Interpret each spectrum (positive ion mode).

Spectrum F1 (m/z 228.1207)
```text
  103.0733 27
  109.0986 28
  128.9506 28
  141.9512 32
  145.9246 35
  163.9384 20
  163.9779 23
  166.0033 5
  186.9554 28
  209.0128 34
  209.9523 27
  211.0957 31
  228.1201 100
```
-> Ion formula probably C9H19NNaO4+. This ion alone may not settle the call. Some main peaks are unassigned, so the spectrum may be mixed. It comes off at 1.7 min.

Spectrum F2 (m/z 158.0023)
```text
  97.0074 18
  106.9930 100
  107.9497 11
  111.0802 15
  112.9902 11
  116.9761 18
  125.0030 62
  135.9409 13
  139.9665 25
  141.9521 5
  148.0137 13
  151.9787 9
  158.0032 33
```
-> Likely inorganic or metal-containing ion. A better scan would help confirm this. (p = 0.59). It comes off at 2.1 min.

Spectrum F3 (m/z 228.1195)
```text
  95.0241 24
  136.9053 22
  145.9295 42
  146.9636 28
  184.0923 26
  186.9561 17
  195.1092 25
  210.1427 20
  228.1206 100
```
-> Ion formula probably C9H19NNaO4+. This ion alone may not settle the call. Some main peaks are unassigned, so the spectrum may be mixed. It comes off at 2.4 min.

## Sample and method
Organism: Homo sapiens
Instrument: maXis
Study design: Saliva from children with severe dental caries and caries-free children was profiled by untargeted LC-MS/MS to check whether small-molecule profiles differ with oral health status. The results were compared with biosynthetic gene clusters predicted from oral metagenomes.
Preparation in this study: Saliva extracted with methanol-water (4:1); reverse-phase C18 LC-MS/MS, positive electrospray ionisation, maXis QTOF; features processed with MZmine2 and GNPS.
Sample: extract: methanol-water (4:1); method: C18 reverse phase, ESI positive, maXis; material: saliva; clinical group: severe dental caries; dentition stage: Mixed
Title: Children Saliva
Tags: Saliva Childhood Caries Health
Repository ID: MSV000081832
